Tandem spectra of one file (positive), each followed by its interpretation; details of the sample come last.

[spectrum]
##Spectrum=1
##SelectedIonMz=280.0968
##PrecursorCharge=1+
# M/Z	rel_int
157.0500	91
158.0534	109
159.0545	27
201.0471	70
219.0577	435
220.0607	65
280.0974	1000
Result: Ion formula probably C18H16OP+. What was isolated is the M+1 isotope of that ion. It comes off at 0.0 min.

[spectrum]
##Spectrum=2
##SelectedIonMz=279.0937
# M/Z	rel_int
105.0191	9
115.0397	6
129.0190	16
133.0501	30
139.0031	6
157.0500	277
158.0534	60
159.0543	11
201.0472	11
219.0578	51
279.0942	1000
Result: Ion formula probably C18H16OP+. It comes off at 0.2 min.

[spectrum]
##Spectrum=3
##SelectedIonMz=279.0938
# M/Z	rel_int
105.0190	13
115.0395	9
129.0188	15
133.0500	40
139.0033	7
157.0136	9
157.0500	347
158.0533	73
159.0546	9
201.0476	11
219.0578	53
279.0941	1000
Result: Ion formula probably C18H16OP+. It comes off at 0.8 min.

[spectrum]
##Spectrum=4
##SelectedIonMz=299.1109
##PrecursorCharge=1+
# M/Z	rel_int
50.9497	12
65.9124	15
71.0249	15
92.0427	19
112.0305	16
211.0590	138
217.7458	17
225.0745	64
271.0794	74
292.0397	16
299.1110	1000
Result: Main product ions: 271.0794 C10H16NaO7+, 225.0745 C9H14NaO5+, 211.0590 C8H12NaO5+. Likely Triethyl citrate, CCOC(=O)CC(O)(CC(=O)OCC)C(=O)OCC (C12H20O7, [M+Na]+). Likely class: Carboxylic acids and derivatives. It comes off at 0.9 min.
Chance of each structure for C12H20O7 [M+Na]+: 90% Triethyl citrate, CCOC(=O)CC(O)(CC(=O)OCC)C(=O)OCC; 10% none of these

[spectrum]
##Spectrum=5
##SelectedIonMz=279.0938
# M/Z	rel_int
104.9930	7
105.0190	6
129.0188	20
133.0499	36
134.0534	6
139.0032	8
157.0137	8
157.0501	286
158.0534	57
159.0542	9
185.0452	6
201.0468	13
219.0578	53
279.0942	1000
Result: Ion formula probably C18H16OP+. It comes off at 1.1 min.

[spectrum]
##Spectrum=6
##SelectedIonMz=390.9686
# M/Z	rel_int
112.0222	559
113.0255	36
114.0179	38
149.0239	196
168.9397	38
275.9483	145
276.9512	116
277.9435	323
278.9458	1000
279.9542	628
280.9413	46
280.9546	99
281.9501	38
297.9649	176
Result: Likely inorganic or metal-containing ion. It comes off at 1.5 min.

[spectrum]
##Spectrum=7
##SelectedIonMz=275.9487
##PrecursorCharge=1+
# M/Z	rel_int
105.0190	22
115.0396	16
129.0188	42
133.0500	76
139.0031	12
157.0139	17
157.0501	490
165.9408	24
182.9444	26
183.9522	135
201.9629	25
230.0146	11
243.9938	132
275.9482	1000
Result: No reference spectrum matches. No confident formula. It comes off at 1.5 min.

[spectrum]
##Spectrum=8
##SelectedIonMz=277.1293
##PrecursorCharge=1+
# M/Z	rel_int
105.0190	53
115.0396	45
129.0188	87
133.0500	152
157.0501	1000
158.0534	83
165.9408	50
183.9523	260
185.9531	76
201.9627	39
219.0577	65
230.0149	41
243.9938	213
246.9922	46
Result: Main product ions: 115.0396 C5H7O3+, 105.0190 C3H5O4+. [M+H]+ of C12H20O7; probably Triethyl citrate, CCOC(=O)CC(O)(CC(=O)OCC)C(=O)OCC or a near isomer. It comes off at 1.5 min.
Chance of each structure for C12H20O7 [M+H]+: 37% Triethyl citrate, CCOC(=O)CC(O)(CC(=O)OCC)C(=O)OCC; 63% none of these

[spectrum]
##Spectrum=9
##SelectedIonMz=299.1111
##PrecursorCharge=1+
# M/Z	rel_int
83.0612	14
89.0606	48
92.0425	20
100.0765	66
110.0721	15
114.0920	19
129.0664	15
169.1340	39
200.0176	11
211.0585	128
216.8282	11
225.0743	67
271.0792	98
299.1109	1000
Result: Fragments: 271.0792 C10H16NaO7+, 225.0743 C9H14NaO5+, 211.0585 C8H12NaO5+, 89.0606 C4H9O2+. [M+Na]+ of C12H20O7; probably Triethyl citrate, CCOC(=O)CC(O)(CC(=O)OCC)C(=O)OCC or a near isomer. Likely class: Carboxylic acids and derivatives. It comes off at 1.5 min.
Chance of each structure for C12H20O7 [M+Na]+: 35% Triethyl citrate, CCOC(=O)CC(O)(CC(=O)OCC)C(=O)OCC; 4% CCOC(=O)C(O)C1CCC(C(O)C(=O)OCC)O1; 61% none of these

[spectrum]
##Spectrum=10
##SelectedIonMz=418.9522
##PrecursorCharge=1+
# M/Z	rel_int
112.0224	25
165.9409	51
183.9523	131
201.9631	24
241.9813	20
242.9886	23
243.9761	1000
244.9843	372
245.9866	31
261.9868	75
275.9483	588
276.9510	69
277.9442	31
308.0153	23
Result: Likely inorganic or metal-containing ion. It comes off at 1.5 min.

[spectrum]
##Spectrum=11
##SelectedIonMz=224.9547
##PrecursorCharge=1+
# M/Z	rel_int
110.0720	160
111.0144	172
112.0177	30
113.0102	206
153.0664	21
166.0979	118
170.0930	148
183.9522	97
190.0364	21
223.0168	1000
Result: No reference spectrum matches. No confident formula. It comes off at 1.5 min.

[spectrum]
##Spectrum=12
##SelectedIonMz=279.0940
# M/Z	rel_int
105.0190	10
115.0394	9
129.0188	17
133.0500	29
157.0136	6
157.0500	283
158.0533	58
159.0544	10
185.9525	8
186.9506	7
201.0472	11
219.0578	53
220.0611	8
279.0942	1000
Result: Ion formula probably C18H16OP+. It comes off at 1.5 min.

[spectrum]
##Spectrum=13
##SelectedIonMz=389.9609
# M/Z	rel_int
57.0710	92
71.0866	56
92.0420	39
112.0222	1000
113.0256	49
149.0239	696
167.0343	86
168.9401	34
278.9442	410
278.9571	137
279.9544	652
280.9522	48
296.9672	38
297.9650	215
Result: Likely inorganic or metal-containing ion. A better scan would help confirm this. It comes off at 1.5 min.

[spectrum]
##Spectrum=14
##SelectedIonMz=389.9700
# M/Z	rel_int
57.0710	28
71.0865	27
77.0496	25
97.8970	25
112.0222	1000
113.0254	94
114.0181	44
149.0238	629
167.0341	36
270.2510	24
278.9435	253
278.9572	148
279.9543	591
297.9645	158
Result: Likely inorganic or metal-containing ion. A better scan would help confirm this. It comes off at 1.5 min.

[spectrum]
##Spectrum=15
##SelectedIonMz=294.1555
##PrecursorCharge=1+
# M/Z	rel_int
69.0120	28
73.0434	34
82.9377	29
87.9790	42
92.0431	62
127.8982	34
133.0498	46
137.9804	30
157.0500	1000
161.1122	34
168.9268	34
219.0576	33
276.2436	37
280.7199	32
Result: Likely Triethyl citrate, CCOC(=O)CC(O)(CC(=O)OCC)C(=O)OCC (C12H20O7, [M+NH4]+). Likely class: Carboxylic acids and derivatives. It comes off at 1.6 min.
Chance of each structure for C12H20O7 [M+NH4]+: 83% Triethyl citrate, CCOC(=O)CC(O)(CC(=O)OCC)C(=O)OCC; 17% none of these

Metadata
Species: Homo sapiens
Acquired on: Q Exactive
Treatment: untreated
Material: cultured cells
Dataset: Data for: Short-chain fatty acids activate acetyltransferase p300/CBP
